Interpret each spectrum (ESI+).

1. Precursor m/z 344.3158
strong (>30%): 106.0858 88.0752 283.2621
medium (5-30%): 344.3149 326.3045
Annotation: [M+H]+ of C20H41NO3; probably N,N-bis(2-hydroxyethyl)hexadecanamide, CCCCCCCCCCCCCCCC(=O)N(CCO)CCO or a near isomer. Likely class: Fatty Acyls. It comes off at 10.1 min.
Ranked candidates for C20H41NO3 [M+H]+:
N,N-bis(2-hydroxyethyl)hexadecanamide, CCCCCCCCCCCCCCCC(=O)N(CCO)CCO 78%
other 22%
Fragment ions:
88.0752: C4H10NO+
106.0858: C4H12NO2+
283.2621: C18H35O2+ loss of C2H7NO
326.3045: C20H40NO2+ loss of H2O
344.3149: C20H42NO3+ (precursor)

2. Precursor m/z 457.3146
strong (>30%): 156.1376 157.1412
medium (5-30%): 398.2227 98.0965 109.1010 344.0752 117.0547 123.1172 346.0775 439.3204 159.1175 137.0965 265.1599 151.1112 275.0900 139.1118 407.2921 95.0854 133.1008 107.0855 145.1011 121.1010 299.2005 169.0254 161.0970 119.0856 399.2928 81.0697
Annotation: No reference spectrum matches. Formula: undetermined. Small ions: 156.1376 C9H18NO+, 151.1112 C10H15O+, 133.1008 C10H13+, 121.1010 C9H13+, 109.1010 C8H13+, 107.0855 C8H11+, 95.0854 C7H11+, 81.0697 C6H9+. It comes off at 10.5 min.

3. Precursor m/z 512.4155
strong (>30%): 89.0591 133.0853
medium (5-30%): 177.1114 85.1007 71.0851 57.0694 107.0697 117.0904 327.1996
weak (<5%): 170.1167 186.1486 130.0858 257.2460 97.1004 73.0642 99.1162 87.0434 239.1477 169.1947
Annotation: Tentatively Dodecylheptaglycol, CCCCCCCCCCCCOCCOCCOCCOCCOCCOCCOCCO or a related isomer (C26H54O8, [M+NH4]+). Likely class: Organooxygen compounds. It comes off at 10.1 min.
Ranked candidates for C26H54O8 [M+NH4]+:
Dodecylheptaglycol, CCCCCCCCCCCCOCCOCCOCCOCCOCCOCCOCCO 69%
other 31%
Fragment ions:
57.0694: C4H9+
71.0851: C5H11+
85.1007: C6H13+
89.0591: C4H9O2+
107.0697: C4H11O3+
117.0904: C6H13O2+
133.0853: C6H13O3+
170.1167: C9H16NO2+
177.1114: C8H17O4+
186.1486: C10H20NO2+
257.2460: C16H33O2+
327.1996: C14H31O8+

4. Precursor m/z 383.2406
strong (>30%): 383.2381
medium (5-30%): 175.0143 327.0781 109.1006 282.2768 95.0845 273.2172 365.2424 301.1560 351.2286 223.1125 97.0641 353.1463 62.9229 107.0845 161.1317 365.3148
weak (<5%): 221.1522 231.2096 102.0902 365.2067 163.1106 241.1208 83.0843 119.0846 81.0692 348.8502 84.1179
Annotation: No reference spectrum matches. Formula: undetermined. Small ions: 163.1106 C11H15O+, 161.1317 C12H17+, 119.0846 C9H11+, 109.1006 C8H13+, 97.0641 C6H9O+, 81.0692 C6H9+. It comes off at 10.3 min.

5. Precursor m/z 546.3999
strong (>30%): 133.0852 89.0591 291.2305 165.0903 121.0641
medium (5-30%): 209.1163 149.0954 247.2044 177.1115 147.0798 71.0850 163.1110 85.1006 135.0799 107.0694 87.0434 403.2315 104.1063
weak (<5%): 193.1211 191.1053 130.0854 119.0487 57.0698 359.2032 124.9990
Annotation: Tentatively CCCCCCCCCc1ccc(OCCOCCOCCOCCOCCOCCOCCO)cc1 or a related isomer (C29H52O8, [M+NH4]+). It comes off at 10.0 min.
Ranked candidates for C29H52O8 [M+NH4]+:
CCCCCCCCCc1ccc(OCCOCCOCCOCCOCCOCCOCCO)cc1 22%
CCCCCCC(C)(C)c1ccc(OCCOCCOCCOCCOCCOCCOCCO)cc1 18%
other 60%
Fragment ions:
71.0850: C5H11+
85.1006: C6H13+
87.0434: C4H7O2+
107.0694: C4H11O3+
121.0641: C8H9O+
135.0799: C9H11O+
147.0798: C10H11O+
149.0954: C10H13O+
163.1110: C11H15O+
165.0903: C10H13O2+
191.1053: C12H15O2+
193.1211: C12H17O2+
209.1163: C12H17O3+
247.2044: C17H27O+
291.2305: C19H31O2+
403.2315: C20H35O8+

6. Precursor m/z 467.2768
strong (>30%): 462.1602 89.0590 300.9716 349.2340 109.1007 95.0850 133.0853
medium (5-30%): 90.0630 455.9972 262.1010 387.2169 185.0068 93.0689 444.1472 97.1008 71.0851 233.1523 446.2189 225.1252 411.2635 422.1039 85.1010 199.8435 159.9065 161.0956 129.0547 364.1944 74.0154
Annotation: Tentative composition C22H44O8P+. The call may need more than this one scan. It comes off at 10.4 min.

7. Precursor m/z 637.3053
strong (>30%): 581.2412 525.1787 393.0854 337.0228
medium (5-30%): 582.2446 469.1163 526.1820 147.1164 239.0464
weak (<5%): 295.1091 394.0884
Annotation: Tentative composition C33H51O8P2+. It comes off at 10.5 min.
Ranked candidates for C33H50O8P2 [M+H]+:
CC(C)(C)c1ccc(OP2(=O)OCC3(CO2)COP(=O)(Oc2ccc(C(C)(C)C)cc2C(C)(C)C)OC3)c(C(C)(C)C)c1 47%
other 53%
Fragment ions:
147.1164: C11H15+
239.0464: C11H12O4P+
337.0228: C11H15O8P2+
393.0854: C15H23O8P2+
469.1163: C21H27O8P2+
525.1787: C25H35O8P2+
581.2412: C29H43O8P2+ loss of C4H8

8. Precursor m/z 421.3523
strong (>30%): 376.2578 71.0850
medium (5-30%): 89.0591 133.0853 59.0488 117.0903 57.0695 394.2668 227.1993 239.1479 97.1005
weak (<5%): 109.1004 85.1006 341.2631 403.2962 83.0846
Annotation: Tentative composition C23H49O6+. It comes off at 10.4 min.
Ranked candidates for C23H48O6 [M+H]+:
2-[2-[2-[2-(2-tridecoxyethoxy)ethoxy]ethoxy]ethoxy]ethanol, CCCCCCCCCCCCCOCCOCCOCCOCCOCCO 38%
other 62%
Fragment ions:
57.0695: C4H9+
59.0488: C3H7O+
71.0850: C5H11+
97.1005: C7H13+
109.1004: C8H13+
117.0903: C6H13O2+
227.1993: C14H27O2+
239.1479: C10H23O6+

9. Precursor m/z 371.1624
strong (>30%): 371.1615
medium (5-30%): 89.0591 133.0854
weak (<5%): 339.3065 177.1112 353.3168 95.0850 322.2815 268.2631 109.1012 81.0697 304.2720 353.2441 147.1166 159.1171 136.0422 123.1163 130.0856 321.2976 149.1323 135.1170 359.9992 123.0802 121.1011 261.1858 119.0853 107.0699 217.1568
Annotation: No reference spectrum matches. Formula: undetermined. Small ions: 147.1166 C11H15+, 133.0854 C6H13O3+, 130.0856 C6H12NO2+, 123.1163 C9H15+, 123.0802 C8H11O+, 121.1011 C9H13+, 119.0853 C9H11+, 109.1012 C8H13+, 95.0850 C7H11+, 89.0591 C4H9O2+, 81.0697 C6H9+. It comes off at 10.5 min.

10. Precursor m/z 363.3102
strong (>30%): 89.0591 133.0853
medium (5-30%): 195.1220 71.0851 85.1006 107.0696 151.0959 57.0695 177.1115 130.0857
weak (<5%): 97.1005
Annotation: Tentatively 3,6,9,12-Tetraoxatetracosan-1-ol, CCCCCCCCCCCCOCCOCCOCCOCCO or a related isomer (C20H42O5, [M+H]+). It comes off at 10.2 min.
Ranked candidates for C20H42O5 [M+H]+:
3,6,9,12-Tetraoxatetracosan-1-ol, CCCCCCCCCCCCOCCOCCOCCOCCO 56%
other 44%
Fragment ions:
57.0695: C4H9+
71.0851: C5H11+
85.1006: C6H13+
107.0696: C4H11O3+
151.0959: C6H15O4+
195.1220: C8H19O5+

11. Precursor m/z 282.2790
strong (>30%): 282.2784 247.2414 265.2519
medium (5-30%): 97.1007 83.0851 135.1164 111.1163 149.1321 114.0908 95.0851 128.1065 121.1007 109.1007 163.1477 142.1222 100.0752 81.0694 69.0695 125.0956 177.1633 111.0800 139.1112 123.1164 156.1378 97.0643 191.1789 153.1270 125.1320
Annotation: A weak lead: FA 18:1 amide, C18H35NO, [M+H]+. It comes off at 10.6 min.
Fragment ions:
69.0695: C5H9+
81.0694: C6H9+
83.0851: C6H11+
95.0851: C7H11+
97.0643: C6H9O+
97.1007: C7H13+
100.0752: C5H10NO+
109.1007: C8H13+
111.0800: C7H11O+
111.1163: C8H15+
114.0908: C6H12NO+
121.1007: C9H13+
123.1164: C9H15+
125.0956: C8H13O+
125.1320: C9H17+
128.1065: C7H14NO+
135.1164: C10H15+
139.1112: C9H15O+
142.1222: C8H16NO+
149.1321: C11H17+
153.1270: C10H17O+
156.1378: C9H18NO+
247.2414: C18H31+ loss of H2O + NH3
265.2519: C18H33O+ loss of NH3
282.2784: C18H36NO+ (precursor)

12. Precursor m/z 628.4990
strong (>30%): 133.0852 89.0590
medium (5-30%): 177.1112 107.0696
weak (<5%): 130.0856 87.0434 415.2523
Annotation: Tentatively CCCCCCCCCCCCCCOCCOCCOCCOCCOCCOCCOCCOCCOCCO or a related isomer (C32H66O10, [M+NH4]+). Likely class: Organooxygen compounds. It comes off at 10.6 min.
Ranked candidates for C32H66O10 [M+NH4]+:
CCCCCCCCCCCCCCOCCOCCOCCOCCOCCOCCOCCOCCOCCO 65%
other 35%
Fragment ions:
87.0434: C4H7O2+
89.0590: C4H9O2+
107.0696: C4H11O3+
133.0852: C6H13O3+
177.1112: C8H17O4+

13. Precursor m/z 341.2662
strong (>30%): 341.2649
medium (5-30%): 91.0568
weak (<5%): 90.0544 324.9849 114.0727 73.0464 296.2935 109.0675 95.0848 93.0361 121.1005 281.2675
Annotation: Tentative composition C18H38NaO4+. This ion alone may not settle the call. It comes off at 10.2 min.

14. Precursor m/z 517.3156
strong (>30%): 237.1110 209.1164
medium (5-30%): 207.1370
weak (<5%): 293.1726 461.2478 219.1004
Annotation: Ion C30H45O7+, likely [M+H]+ of C30H44O7; structure open. It comes off at 10.5 min.
Fragment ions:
207.1370: C13H19O2+
209.1164: C12H17O3+
237.1110: C13H17O4+
293.1726: C17H25O4+

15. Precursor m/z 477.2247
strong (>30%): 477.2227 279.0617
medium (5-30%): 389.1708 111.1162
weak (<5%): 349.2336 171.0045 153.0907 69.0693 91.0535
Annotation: Tentatively CC(C)C(=O)OCC(C)(C)C(OC(=O)c1ccccc1C(=O)OCc1ccccc1)C(C)C or a related isomer (C27H34O6, [M+Na]+). Likely class: Benzene and substituted derivatives. It comes off at 10.4 min.
Ranked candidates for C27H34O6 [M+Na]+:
CC(C)C(=O)OCC(C)(C)C(OC(=O)c1ccccc1C(=O)OCc1ccccc1)C(C)C 55%
CCCC(=O)OCC(C)(C)C(OC(=O)c1ccccc1C(=O)OCc1ccccc1)C(C)C 8%
CC(C)C(=O)OC(C(C)C)C(C)(C)COC(=O)c1ccccc1C(=O)OCc1ccccc1 (in silico) 3%
other 34%
Fragment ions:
111.1162: C8H15+
279.0617: C15H12NaO4+
389.1708: C23H26NaO4+ loss of C4H8O2
477.2227: C27H34NaO6+ (precursor)

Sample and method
Source given for the study: environmental samples
Mass spectrometer: LTQ Orbitrap Elite
Study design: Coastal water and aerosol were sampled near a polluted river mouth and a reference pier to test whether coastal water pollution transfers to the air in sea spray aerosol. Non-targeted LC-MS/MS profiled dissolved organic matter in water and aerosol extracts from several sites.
Extract: PPL solid-phase extraction
Material: seawater or river water
Setting: pier ocean water
Latitude and longitude as deposited: 32.87 N, 117.26 W
Method: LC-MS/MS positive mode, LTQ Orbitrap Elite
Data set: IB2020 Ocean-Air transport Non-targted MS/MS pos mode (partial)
